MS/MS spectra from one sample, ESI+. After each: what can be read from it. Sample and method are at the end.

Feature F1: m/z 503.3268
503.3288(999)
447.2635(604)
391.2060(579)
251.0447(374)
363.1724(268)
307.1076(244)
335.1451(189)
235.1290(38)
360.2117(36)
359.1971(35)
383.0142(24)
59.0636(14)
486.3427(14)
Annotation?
Best ion formula, uncertain: C30H48O4P+. This ion alone may not settle the call. Eluted at 307 s.

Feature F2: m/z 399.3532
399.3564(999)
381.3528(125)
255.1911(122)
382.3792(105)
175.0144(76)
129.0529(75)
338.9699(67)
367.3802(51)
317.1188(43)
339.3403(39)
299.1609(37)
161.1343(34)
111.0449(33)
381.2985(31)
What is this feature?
By mass alone: 111.0449 C6H7O2+. No confident formula. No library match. Eluted at 299 s.

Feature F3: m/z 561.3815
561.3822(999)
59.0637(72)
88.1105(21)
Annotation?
Best ion formula, uncertain: C32H54N2O4P+. This ion alone may not settle the call. Eluted at 307 s.

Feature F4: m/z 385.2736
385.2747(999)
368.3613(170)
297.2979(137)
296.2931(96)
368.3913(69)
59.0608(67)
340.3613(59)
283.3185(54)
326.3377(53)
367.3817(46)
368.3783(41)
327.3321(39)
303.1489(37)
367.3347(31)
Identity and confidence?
By mass alone: 59.0608 C2H7N2+. No confident formula. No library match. Eluted at 307 s.

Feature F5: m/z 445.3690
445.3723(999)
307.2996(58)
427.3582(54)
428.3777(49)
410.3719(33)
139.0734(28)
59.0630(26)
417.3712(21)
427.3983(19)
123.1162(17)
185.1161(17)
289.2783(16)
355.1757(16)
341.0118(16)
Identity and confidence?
Neutral losses: H2O to 427.3582, CO to 417.3712. By mass alone: 123.1162 C9H15+. No confident formula. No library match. Eluted at 305 s.

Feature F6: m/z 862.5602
363.2868(999) [C23H39O3+]
385.2747(700) [C25H37O3+]
845.5346(625) [C48H78O10P+]
673.5127(289)
387.2761(176)
827.5311(152)
585.4998(134)
361.2696(105)
585.4768(83)
827.4921(68)
671.5141(55) [C42H72O4P+]
499.2650(47)
809.5031(45)
802.5228(45)
Annotation?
Best ion formula, uncertain: C48H81NO10P+. Eluted at 295 s.

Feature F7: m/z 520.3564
503.3264(999) [C30H48O4P+]
391.2076(293)
447.2679(288) [C26H40O4P+]
307.1083(163) [C16H20O4P+]
363.1692(121) [C20H28O4P+]
251.0450(85) [C12H12O4P+]
335.1425(66) [C18H24O4P+]
88.1092(45)
460.0855(31)
102.1276(25)
503.3978(24)
What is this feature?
Ion C30H51NO4P+, likely [M+NH4]+ of C30H47O4P; structure open. Eluted at 307 s.
Possible structures for C30H47O4P [M+NH4]+ (probability): 0.46 bis(2,4-ditert-butylphenyl) ethyl phosphate, CCOP(=O)(Oc1ccc(C(C)(C)C)cc1C(C)(C)C)Oc1ccc(C(C)(C)C)cc1C(C)(C)C | 0.04 bis(4-nonylphenyl) hydrogen phosphate, CCCCCCCCCc1ccc(OP(=O)(O)Oc2ccc(CCCCCCCCC)cc2)cc1 | 0.50 not listed

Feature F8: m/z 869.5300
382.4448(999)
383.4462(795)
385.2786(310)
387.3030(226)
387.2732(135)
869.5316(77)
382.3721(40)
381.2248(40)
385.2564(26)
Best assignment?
Composition C50H78O10P+; not identified further. This scan alone may not settle the call. Eluted at 298 s.

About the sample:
Source: Mus musculus
Treatment: high-fat diet plus streptozotocin, diet reversed to control
Time: 24 weeks of age
Strain: C57BL/6
Material: dorsal root ganglia
Dataset: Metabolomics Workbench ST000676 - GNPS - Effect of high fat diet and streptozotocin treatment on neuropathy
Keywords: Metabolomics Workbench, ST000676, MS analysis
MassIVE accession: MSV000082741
